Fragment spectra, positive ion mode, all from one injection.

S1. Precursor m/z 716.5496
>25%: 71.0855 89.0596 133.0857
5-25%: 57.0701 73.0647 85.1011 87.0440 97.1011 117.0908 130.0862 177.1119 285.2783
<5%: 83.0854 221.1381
Tentatively CCCCCCCCCCCCCCOCCOCCOCCOCCOCCOCCOCCOCCOCCOCCOCCO or a related isomer (C36H74O12, [M+NH4]+). Class: Organooxygen compounds. (p = 0.55). It comes off at 8.0 min.
Annotated peaks: 57.0701 = C4H9+ | 71.0855 = C5H11+ | 73.0647 = C4H9O+ | 83.0854 = C6H11+ | 85.1011 = C6H13+ | 87.0440 = C4H7O2+ | 89.0596 = C4H9O2+ | 97.1011 = C7H13+ | 117.0908 = C6H13O2+ | 133.0857 = C6H13O3+ | 177.1119 = C8H17O4+ | 221.1381 = C10H21O5+ | 285.2783 = C18H37O2+
Possible structures for C36H74O12 [M+NH4]+ (probability): CCCCCCCCCCCCCCOCCOCCOCCOCCOCCOCCOCCOCCOCCOCCOCCO: 0.55 | none of these: 0.45

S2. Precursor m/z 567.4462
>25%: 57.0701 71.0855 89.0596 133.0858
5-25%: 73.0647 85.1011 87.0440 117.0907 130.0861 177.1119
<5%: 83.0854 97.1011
Tentatively CCCCCCCCCCCCCCOCCOCCOCCOCCOCCOCCOCCOCCO or a related isomer (C30H62O9, [M+H]+). (p = 0.51). It comes off at 8.0 min.
Annotated peaks: 57.0701 = C4H9+ | 71.0855 = C5H11+ | 73.0647 = C4H9O+ | 83.0854 = C6H11+ | 85.1011 = C6H13+ | 87.0440 = C4H7O2+ | 89.0596 = C4H9O2+ | 97.1011 = C7H13+ | 117.0907 = C6H13O2+ | 133.0858 = C6H13O3+ | 177.1119 = C8H17O4+
Possible structures for C30H62O9 [M+H]+ (probability): CCCCCCCCCCCCCCOCCOCCOCCOCCOCCOCCOCCOCCO: 0.51 | none of these: 0.49

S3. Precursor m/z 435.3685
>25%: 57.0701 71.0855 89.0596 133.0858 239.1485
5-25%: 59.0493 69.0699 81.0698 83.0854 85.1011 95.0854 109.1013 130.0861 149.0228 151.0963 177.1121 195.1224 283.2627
Tentatively CCCCCCCCCCCCCCOCCOCCOCCOCCOCCO or a related isomer (C24H50O6, [M+H]+). (p = 0.52). It comes off at 8.0 min.
Annotated peaks: 57.0701 = C4H9+ | 59.0493 = C3H7O+ | 69.0699 = C5H9+ | 71.0855 = C5H11+ | 81.0698 = C6H9+ | 83.0854 = C6H11+ | 85.1011 = C6H13+ | 95.0854 = C7H11+ | 109.1013 = C8H13+ | 151.0963 = C6H15O4+ | 195.1224 = C8H19O5+ | 239.1485 = C10H23O6+
Possible structures for C24H50O6 [M+H]+ (probability): CCCCCCCCCCCCCCOCCOCCOCCOCCOCCO: 0.52 | none of these: 0.48

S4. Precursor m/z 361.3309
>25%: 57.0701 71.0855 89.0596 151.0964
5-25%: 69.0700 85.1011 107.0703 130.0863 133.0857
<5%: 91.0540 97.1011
Tentatively 2-[2-(2-pentadecoxyethoxy)ethoxy]ethanol, CCCCCCCCCCCCCCCOCCOCCOCCO or a related isomer (C21H44O4, [M+H]+). (p = 0.67). It comes off at 8.0 min.
Annotated peaks: 57.0701 = C4H9+ | 69.0700 = C5H9+ | 71.0855 = C5H11+ | 85.1011 = C6H13+ | 91.0540 = C7H7+ | 97.1011 = C7H13+ | 107.0703 = C4H11O3+ | 151.0964 = C6H15O4+
Possible structures for C21H44O4 [M+H]+ (probability): 2-[2-(2-pentadecoxyethoxy)ethoxy]ethanol, CCCCCCCCCCCCCCCOCCOCCOCCO: 0.67 | none of these: 0.33

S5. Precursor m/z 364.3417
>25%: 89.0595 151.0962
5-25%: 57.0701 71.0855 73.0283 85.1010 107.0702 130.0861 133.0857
Tentatively 2-[2-(2-tetradecoxyethoxy)ethoxy]ethanol, CCCCCCCCCCCCCCOCCOCCOCCO or a related isomer (C20H42O4, [M+NH4]+). Class: Organooxygen compounds. (p = 0.51). It comes off at 8.0 min.
Annotated peaks: 57.0701 = C4H9+ | 71.0855 = C5H11+ | 73.0283 = C3H5O2+ | 85.1010 = C6H13+ | 107.0702 = C4H11O3+ | 151.0962 = C6H15O4+
Possible structures for C20H42O4 [M+NH4]+ (probability): 2-[2-(2-tetradecoxyethoxy)ethoxy]ethanol, CCCCCCCCCCCCCCOCCOCCOCCO: 0.51 | 2-[2-(2-tetradecan-2-yloxyethoxy)ethoxy]ethanol, CCCCCCCCCCCCC(C)OCCOCCOCCO: 0.05 | none of these: 0.44

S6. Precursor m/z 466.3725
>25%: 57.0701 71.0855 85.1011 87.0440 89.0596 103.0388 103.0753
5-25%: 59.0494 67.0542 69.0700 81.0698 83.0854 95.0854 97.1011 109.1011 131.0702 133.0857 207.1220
Tentative composition C24H52NO7+. (p = 0.64). It comes off at 8.0 min.
Annotated peaks: 57.0701 = C4H9+ | 59.0494 = C3H7O+ | 67.0542 = C5H7+ | 69.0700 = C5H9+ | 71.0855 = C5H11+ | 81.0698 = C6H9+ | 83.0854 = C6H11+ | 85.1011 = C6H13+ | 87.0440 = C4H7O2+ | 95.0854 = C7H11+ | 97.1011 = C7H13+ | 103.0388 = C4H7O3+ | 103.0753 = C5H11O2+ | 109.1011 = C8H13+ | 131.0702 = C6H11O3+ | 207.1220 = C9H19O5+
Possible structures for C24H48O7 [M+NH4]+ (probability): CCCCCCCCCCCCCCOCCOCCOCCOCCOCC(=O)O: 0.26 | CCCCCCCCCCCCOCCOCCOCCOCCOCCOC(C)=O: 0.05 | none of these: 0.69

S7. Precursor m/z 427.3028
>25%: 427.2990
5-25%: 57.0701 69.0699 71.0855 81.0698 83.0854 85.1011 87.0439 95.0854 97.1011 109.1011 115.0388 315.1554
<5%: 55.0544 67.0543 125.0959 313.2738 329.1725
Fragments with one fitting formula: 125.0959 C8H13O+, 115.0388 C5H7O3+, 109.1011 C8H13+, 97.1011 C7H13+, 95.0854 C7H11+, 87.0439 C4H7O2+, 85.1011 C6H13+, 83.0854 C6H11+, 81.0698 C6H9+, 71.0855 C5H11+, 69.0699 C5H9+, 67.0543 C5H7+, 57.0701 C4H9+, 55.0544 C4H7+. No confident formula. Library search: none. It comes off at 8.0 min.

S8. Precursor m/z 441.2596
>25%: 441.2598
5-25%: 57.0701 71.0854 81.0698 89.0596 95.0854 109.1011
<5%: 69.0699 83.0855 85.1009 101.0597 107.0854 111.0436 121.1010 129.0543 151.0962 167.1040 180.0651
Fragments with one fitting formula: 151.0962 C6H15O4+, 129.0543 C6H9O3+, 121.1010 C9H13+, 111.0436 C6H7O2+, 109.1011 C8H13+, 107.0854 C8H11+, 101.0597 C5H9O2+, 95.0854 C7H11+, 89.0596 C4H9O2+, 85.1009 C6H13+, 83.0855 C6H11+, 81.0698 C6H9+, 71.0854 C5H11+, 69.0699 C5H9+, 57.0701 C4H9+. Possible markers: 89.0596 (polyethylene glycol unit). Candidate ion formulas, none certain: C22H37N2O7+, score 0.25. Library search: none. It comes off at 8.1 min.

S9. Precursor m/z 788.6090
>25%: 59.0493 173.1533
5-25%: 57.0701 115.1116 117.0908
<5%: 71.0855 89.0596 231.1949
C40H86NO13+; most likely C40H82O13 as [M+NH4]+. No structure assigned. Class: Organooxygen compounds. (p = 0.88). It comes off at 8.1 min.
Annotated peaks: 57.0701 = C4H9+ | 59.0493 = C3H7O+ | 71.0855 = C5H11+ | 89.0596 = C4H9O2+ | 115.1116 = C7H15O+ | 117.0908 = C6H13O2+ | 173.1533 = C10H21O2+ | 231.1949 = C13H27O3+
Possible structures for C40H82O13 [M+NH4]+ (probability): CCCCOCC(C)OCC(C)OCC(C)OCC(C)OCC(C)OCC(C)OCC(C)OCC(C)OCC(C)OCC(C)OCC(C)OCC(C)O: 0.40 | CCCCOC(C)COC(C)COC(C)COC(C)COC(C)COC(C)COC(C)COC(C)COC(C)COC(C)COC(C)COC(C)CO: 0.26 | none of these: 0.34

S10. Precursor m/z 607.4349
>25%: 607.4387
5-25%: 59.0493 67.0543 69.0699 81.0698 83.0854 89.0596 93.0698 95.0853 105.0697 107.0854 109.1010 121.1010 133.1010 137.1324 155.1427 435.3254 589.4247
Losses from the precursor: H2O to 589.4247. Fragments with one fitting formula: 155.1427 C10H19O+, 137.1324 C10H17+, 133.1010 C10H13+, 121.1010 C9H13+, 109.1010 C8H13+, 107.0854 C8H11+, 105.0697 C8H9+, 95.0853 C7H11+, 93.0698 C7H9+, 89.0596 C4H9O2+, 83.0854 C6H11+, 81.0698 C6H9+, 69.0699 C5H9+, 67.0543 C5H7+, 59.0493 C3H7O+. Possible markers: 89.0596 (polyethylene glycol unit). No confident formula. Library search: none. It comes off at 8.1 min.

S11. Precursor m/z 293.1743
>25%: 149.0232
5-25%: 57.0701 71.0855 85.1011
Tentatively 2-nonoxycarbonylbenzoic acid, CCCCCCCCCOC(=O)c1ccccc1C(=O)O or a related isomer (C17H24O4, [M+H]+). (p = 0.52). It comes off at 8.1 min.
Annotated peaks: 57.0701 = C4H9+ | 71.0855 = C5H11+ | 85.1011 = C6H13+ | 149.0232 = C8H5O3+
Possible structures for C17H24O4 [M+H]+ (probability): monoisononyl phthalate, CC(C)CCCCCCOC(=O)c1ccccc1C(=O)O: 0.18 | 2-nonoxycarbonylbenzoic acid, CCCCCCCCCOC(=O)c1ccccc1C(=O)O: 0.17 | none of these: 0.65

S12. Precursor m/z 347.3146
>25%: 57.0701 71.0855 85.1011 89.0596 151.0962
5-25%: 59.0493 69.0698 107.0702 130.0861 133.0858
Likely 2-[2-(2-tetradecoxyethoxy)ethoxy]ethanol, CCCCCCCCCCCCCCOCCOCCOCCO or a close isomer (C20H42O4, [M+H]+). (p = 0.71). It comes off at 8.1 min.
Annotated peaks: 57.0701 = C4H9+ | 59.0493 = C3H7O+ | 69.0698 = C5H9+ | 71.0855 = C5H11+ | 85.1011 = C6H13+ | 107.0702 = C4H11O3+ | 151.0962 = C6H15O4+
Possible structures for C20H42O4 [M+H]+ (probability): 2-[2-(2-tetradecoxyethoxy)ethoxy]ethanol, CCCCCCCCCCCCCCOCCOCCOCCO: 0.71 | none of these: 0.29

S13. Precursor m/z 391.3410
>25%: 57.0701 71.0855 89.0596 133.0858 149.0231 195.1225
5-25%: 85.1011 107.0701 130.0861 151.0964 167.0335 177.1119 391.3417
Tentatively 2-[2-[2-(2-tetradecoxyethoxy)ethoxy]ethoxy]ethanol, CCCCCCCCCCCCCCOCCOCCOCCOCCO or a related isomer (C22H46O5, [M+H]+). (p = 0.64). It comes off at 8.1 min.
Annotated peaks: 57.0701 = C4H9+ | 71.0855 = C5H11+ | 85.1011 = C6H13+ | 107.0701 = C4H11O3+ | 151.0964 = C6H15O4+ | 195.1225 = C8H19O5+ | 391.3417 = precursor
Possible structures for C22H46O5 [M+H]+ (probability): 2-[2-[2-(2-tetradecoxyethoxy)ethoxy]ethoxy]ethanol, CCCCCCCCCCCCCCOCCOCCOCCOCCO: 0.64 | none of these: 0.36

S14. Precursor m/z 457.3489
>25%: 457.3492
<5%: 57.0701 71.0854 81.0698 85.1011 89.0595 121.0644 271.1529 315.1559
Tentative composition C24H50NaO6+. (p = 0.63). It comes off at 8.1 min.
Annotated peaks: 57.0701 = C4H9+ | 71.0854 = C5H11+ | 81.0698 = C6H9+ | 85.1011 = C6H13+ | 121.0644 = C8H9O+ | 457.3492 = precursor

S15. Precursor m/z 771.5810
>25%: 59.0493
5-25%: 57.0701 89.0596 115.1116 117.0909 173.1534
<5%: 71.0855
Tentative composition C40H83O13+. Another ion of the same compound would help confirm this. (p = 0.59). It comes off at 8.2 min.
Annotated peaks: 57.0701 = C4H9+ | 59.0493 = C3H7O+ | 71.0855 = C5H11+ | 89.0596 = C4H9O2+ | 115.1116 = C7H15O+ | 117.0909 = C6H13O2+ | 173.1534 = C10H21O2+

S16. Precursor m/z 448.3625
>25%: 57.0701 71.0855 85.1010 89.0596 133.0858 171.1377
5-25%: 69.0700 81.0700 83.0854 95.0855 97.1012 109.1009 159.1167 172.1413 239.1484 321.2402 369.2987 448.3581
Candidate ion formulas, none certain: C24H50NO6+, score 0.78. The first would be C24H46O6 as [M+NH4]+. If C24H50NO6+: fragment formulas: 369.2987 C22H41O4+, 239.1484 C10H23O6+, 171.1377 C10H19O2+, 159.1167 C12H15+, 109.1009 C8H13+, 97.1012 C7H13+, 95.0855 C7H11+, 85.1010 C6H13+, 83.0854 C6H11+, 81.0700 C6H9+, 71.0855 C5H11+, 69.0700 C5H9+, 57.0701 C4H9+. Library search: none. It comes off at 8.2 min.

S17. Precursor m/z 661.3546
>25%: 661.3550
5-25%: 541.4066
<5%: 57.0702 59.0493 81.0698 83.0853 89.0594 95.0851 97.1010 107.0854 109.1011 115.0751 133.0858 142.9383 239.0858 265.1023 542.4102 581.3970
Losses from the precursor: SO3 to 581.3970. Fragments with one fitting formula: 133.0858 C6H13O3+, 115.0751 C6H11O2+, 109.1011 C8H13+, 107.0854 C8H11+, 97.1010 C7H13+, 95.0851 C7H11+, 89.0594 C4H9O2+, 83.0853 C6H11+, 81.0698 C6H9+, 59.0493 C3H7O+, 57.0702 C4H9+. No confident formula. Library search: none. It comes off at 8.2 min.

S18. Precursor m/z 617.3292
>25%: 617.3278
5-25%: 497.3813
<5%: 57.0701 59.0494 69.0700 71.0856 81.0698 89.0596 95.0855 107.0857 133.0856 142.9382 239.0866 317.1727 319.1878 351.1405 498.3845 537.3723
Losses from the precursor: SO3 to 537.3723. Fragments with one fitting formula: 133.0856 C6H13O3+, 107.0857 C8H11+, 95.0855 C7H11+, 89.0596 C4H9O2+, 81.0698 C6H9+, 71.0856 C5H11+, 69.0700 C5H9+, 59.0494 C3H7O+, 57.0701 C4H9+. Possible markers: 89.0596 (polyethylene glycol unit). No confident formula. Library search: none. It comes off at 8.2 min.

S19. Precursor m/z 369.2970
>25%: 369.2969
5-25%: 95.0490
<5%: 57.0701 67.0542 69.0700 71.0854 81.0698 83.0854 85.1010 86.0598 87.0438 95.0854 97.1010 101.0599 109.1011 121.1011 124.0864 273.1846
Tentatively 2-[2-(2-tetradecoxyethoxy)ethoxy]ethanol, CCCCCCCCCCCCCCOCCOCCOCCO or a related isomer (C20H42O4, [M+Na]+). Another ion of the same compound would help confirm this. (p = 0.55). It comes off at 8.2 min.
Annotated peaks: 57.0701 = C4H9+ | 67.0542 = C5H7+ | 69.0700 = C5H9+ | 71.0854 = C5H11+ | 81.0698 = C6H9+ | 83.0854 = C6H11+ | 85.1010 = C6H13+ | 87.0438 = C4H7O2+ | 95.0490 = C6H7O+ | 95.0854 = C7H11+ | 97.1010 = C7H13+ | 101.0599 = C5H9O2+ | 109.1011 = C8H13+ | 121.1011 = C9H13+ | 369.2969 = precursor

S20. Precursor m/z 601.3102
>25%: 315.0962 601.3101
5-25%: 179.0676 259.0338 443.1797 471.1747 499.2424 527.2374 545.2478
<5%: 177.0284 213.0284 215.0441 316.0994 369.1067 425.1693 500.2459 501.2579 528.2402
C28H51NaO10P+; most likely C28H51O10P as [M+Na]+. No structure assigned. (p = 0.84). It comes off at 8.2 min.
Annotated peaks: 177.0284 = C4H11NaO4P+ | 179.0676 = C8H12NaO3+ | 213.0284 = C7H11NaO4P+ | 215.0441 = C7H13NaO4P+ | 259.0338 = C8H13NaO6P+ | 315.0962 = C12H21NaO6P+ | 369.1067 = C15H23NaO7P+ | 425.1693 = C19H31NaO7P+ | 443.1797 = C19H33NaO8P+ | 471.1747 = C20H33NaO9P+ | 499.2424 = C23H41NaO8P+ | 501.2579 = C23H43NaO8P+ | 527.2374 = C24H41NaO9P+ (loss of C4H10O) | 545.2478 = C24H43NaO10P+ (loss of C4H8) | 601.3101 = precursor

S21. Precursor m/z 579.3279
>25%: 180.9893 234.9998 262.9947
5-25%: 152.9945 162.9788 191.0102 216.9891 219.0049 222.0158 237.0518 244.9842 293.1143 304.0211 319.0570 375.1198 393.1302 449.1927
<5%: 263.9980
Tentative composition C28H52O10P+. (p = 0.67). It comes off at 8.2 min.
Annotated peaks: 152.9945 = C3H6O5P+ | 162.9788 = C4H4O5P+ | 180.9893 = C4H6O6P+ | 191.0102 = C6H8O5P+ | 216.9891 = C7H6O6P+ | 219.0049 = C7H8O6P+ | 234.9998 = C7H8O7P+ | 237.0518 = C8H14O6P+ | 244.9842 = C8H6O7P+ | 262.9947 = C8H8O8P+ | 293.1143 = C12H22O6P+ | 393.1302 = C16H26O9P+ | 449.1927 = C20H34O9P+

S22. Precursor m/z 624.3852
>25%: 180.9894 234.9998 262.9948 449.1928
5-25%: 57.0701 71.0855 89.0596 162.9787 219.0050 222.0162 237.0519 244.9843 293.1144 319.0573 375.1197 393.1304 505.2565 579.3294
Tentative composition C30H59NO10P+. (p = 0.67). It comes off at 8.2 min.
Annotated peaks: 57.0701 = C4H9+ | 71.0855 = C5H11+ | 89.0596 = C4H9O2+ | 162.9787 = C4H4O5P+ | 180.9894 = C4H6O6P+ | 219.0050 = C7H8O6P+ | 222.0162 = C6H9NO6P+ | 234.9998 = C7H8O7P+ | 237.0519 = C8H14O6P+ | 244.9843 = C8H6O7P+ | 262.9948 = C8H8O8P+ | 293.1144 = C12H22O6P+ | 319.0573 = C12H16O8P+ | 579.3294 = C28H52O10P+ (loss of C2H7N)

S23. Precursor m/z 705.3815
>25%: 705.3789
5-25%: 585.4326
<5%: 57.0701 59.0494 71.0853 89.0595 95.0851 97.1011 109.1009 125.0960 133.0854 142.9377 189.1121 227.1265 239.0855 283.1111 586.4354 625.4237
Fragments with one fitting formula: 133.0854 C6H13O3+, 125.0960 C8H13O+, 97.1011 C7H13+, 89.0595 C4H9O2+, 71.0853 C5H11+, 59.0494 C3H7O+, 57.0701 C4H9+. No confident formula. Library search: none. It comes off at 8.2 min.

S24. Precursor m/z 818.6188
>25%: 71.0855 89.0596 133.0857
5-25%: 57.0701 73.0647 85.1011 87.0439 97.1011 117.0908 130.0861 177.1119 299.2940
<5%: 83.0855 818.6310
Tentatively CCCCCCCCCCCCCCCOCCOCCOCCOCCOCCOCCOCCOCCOCCOCCOCCOCCOCCO or a related isomer (C41H84O14, [M+NH4]+). (p = 0.51). It comes off at 8.2 min.
Annotated peaks: 57.0701 = C4H9+ | 71.0855 = C5H11+ | 73.0647 = C4H9O+ | 83.0855 = C6H11+ | 85.1011 = C6H13+ | 87.0439 = C4H7O2+ | 89.0596 = C4H9O2+ | 97.1011 = C7H13+ | 117.0908 = C6H13O2+ | 133.0857 = C6H13O3+ | 177.1119 = C8H17O4+ | 299.2940 = C19H39O2+
Possible structures for C41H84O14 [M+NH4]+ (probability): CCCCCCCCCCCCCCCOCCOCCOCCOCCOCCOCCOCCOCCOCCOCCOCCOCCOCCO: 0.51 | none of these: 0.49

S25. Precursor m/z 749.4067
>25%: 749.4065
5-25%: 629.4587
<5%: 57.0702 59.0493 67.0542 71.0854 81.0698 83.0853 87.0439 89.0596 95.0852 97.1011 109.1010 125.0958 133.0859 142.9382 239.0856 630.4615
Fragments with one fitting formula: 133.0859 C6H13O3+, 125.0958 C8H13O+, 109.1010 C8H13+, 97.1011 C7H13+, 89.0596 C4H9O2+, 83.0853 C6H11+, 81.0698 C6H9+, 71.0854 C5H11+, 59.0493 C3H7O+, 57.0702 C4H9+. Possible markers: 89.0596 (polyethylene glycol unit). No confident formula. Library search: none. It comes off at 8.2 min.

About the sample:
Source given for the study: built environment
MS platform: Q Exactive
Method: C18 positive ESI Q Exactive Plus
Material: cloth surface swab
Setting: research building
Extract: 50% ethanol
Surface location: elevatorFloor
Data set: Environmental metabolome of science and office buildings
